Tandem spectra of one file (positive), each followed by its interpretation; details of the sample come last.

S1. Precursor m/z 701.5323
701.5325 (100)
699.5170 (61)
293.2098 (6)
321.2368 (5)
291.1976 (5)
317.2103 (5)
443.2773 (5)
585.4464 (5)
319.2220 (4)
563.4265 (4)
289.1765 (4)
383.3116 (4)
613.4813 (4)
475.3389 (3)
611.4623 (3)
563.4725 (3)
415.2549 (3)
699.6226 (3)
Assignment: Ion formula probably C41H74NaO7+. This scan alone may not settle the call. RT = 693 s

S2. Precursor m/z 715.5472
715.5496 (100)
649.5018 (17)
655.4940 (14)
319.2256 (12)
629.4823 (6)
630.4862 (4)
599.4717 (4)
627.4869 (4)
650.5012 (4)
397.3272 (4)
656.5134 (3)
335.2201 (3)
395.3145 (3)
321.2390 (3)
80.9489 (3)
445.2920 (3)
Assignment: Ranked ion formulas (unconfirmed): C39H75N2O9+ (score 0.29, explains 90%). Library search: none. RT = 715 s

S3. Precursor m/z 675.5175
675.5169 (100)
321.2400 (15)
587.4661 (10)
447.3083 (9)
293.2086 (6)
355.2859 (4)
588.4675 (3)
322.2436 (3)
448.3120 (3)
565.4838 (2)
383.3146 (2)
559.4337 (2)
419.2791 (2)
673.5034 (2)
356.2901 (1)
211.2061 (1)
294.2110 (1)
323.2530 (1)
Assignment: Fragment formulas: 447.3083 C25H44NaO5+, 321.2400 C18H34NaO3+. Ion formula probably C39H72NaO7+. RT = 695 s

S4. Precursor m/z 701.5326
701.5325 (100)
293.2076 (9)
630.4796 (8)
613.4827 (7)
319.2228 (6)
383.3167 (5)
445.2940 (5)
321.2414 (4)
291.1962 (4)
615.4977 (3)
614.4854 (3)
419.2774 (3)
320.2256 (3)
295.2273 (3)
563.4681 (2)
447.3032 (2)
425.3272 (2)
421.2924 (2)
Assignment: Ion formula probably C41H74NaO7+. This scan alone may not settle the call. RT = 713 s

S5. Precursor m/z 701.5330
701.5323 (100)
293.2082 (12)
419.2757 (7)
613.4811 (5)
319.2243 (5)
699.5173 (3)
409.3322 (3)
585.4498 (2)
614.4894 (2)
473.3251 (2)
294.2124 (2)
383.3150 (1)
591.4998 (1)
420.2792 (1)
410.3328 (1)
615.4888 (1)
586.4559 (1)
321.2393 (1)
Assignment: Assigned ions: 585.4498 C35H62NaO5+, 473.3251 C27H46NaO5+, 321.2393 C18H34NaO3+, 319.2243 C18H32NaO3+, 293.2082 C16H30NaO3+. Ion formula probably C41H74NaO7+. RT = 700 s

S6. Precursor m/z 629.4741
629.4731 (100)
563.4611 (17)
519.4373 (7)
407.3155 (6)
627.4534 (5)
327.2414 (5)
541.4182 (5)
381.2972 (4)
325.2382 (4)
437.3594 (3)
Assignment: The ion is C37H66NaO6+. This scan alone may not settle the call. RT = 712 s

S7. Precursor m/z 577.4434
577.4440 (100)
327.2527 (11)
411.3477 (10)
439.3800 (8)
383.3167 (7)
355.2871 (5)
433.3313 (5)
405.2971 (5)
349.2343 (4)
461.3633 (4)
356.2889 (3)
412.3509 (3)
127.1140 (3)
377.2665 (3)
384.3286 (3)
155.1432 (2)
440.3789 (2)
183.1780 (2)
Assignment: Fragment formulas: 433.3313 C25H46NaO4+, 355.2871 C21H39O4+. Ion formula probably C33H62NaO6+. RT = 702 s

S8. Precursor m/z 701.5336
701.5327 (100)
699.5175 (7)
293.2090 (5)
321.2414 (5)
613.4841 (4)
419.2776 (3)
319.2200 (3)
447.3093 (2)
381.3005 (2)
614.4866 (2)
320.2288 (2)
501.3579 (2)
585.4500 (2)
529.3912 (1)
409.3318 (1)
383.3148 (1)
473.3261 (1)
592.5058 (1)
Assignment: Ion formula probably C41H74NaO7+. This scan alone may not settle the call. RT = 697 s

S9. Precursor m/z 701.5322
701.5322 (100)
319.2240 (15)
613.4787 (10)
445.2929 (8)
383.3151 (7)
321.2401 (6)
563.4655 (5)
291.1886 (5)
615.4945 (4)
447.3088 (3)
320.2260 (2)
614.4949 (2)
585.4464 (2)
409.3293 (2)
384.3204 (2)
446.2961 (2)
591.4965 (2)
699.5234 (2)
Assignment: Ion formula probably C41H74NaO7+. RT = 711 s

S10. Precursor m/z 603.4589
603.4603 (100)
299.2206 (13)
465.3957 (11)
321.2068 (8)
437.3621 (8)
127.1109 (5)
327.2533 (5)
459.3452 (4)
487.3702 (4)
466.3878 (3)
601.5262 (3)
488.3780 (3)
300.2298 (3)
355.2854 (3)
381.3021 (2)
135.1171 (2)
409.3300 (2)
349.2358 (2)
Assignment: Ion formula probably C35H64NaO6+. RT = 705 s

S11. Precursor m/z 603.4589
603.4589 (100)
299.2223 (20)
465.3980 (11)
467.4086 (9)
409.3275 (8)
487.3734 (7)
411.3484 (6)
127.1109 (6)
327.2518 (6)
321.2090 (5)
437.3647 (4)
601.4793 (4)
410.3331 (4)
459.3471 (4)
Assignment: Ion formula probably C35H64NaO6+. RT = 707 s

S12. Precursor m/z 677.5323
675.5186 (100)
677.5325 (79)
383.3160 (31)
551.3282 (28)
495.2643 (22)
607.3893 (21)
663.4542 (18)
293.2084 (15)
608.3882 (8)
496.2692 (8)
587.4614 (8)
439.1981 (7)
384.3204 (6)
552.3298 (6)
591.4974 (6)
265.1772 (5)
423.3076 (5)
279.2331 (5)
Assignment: The ion is C39H74NaO7+. This scan alone may not settle the call. RT = 706 s

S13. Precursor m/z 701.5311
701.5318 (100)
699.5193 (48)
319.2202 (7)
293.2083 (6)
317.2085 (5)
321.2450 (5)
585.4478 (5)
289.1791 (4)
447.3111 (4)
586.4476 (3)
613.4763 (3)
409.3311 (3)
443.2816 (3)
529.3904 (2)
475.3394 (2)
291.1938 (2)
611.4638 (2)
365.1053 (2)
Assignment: Ion formula probably C41H74NaO7+. This scan alone may not settle the call. RT = 695 s

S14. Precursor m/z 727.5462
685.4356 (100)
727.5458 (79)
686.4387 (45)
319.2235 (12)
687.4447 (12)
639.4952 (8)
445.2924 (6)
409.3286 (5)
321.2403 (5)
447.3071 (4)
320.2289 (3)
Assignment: Ion formula probably C43H76NaO7+. Much of the strong signal is not assigned to this ion. RT = 710 s

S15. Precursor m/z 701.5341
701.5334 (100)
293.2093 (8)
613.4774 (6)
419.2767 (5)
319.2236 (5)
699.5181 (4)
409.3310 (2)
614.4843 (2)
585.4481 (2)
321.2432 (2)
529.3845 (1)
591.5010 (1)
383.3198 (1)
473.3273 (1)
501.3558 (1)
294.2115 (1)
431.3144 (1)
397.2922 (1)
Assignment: Ion formula probably C41H74NaO7+. RT = 698 s

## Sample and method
Source given for the study: food metagenome
Acquired on: maXis
Run details: material: beverage; extract: ethanol-water; method: C18 reverse phase, positive ESI, maXis Impact HD
Study: GFOP - Food - Plate1-26;28
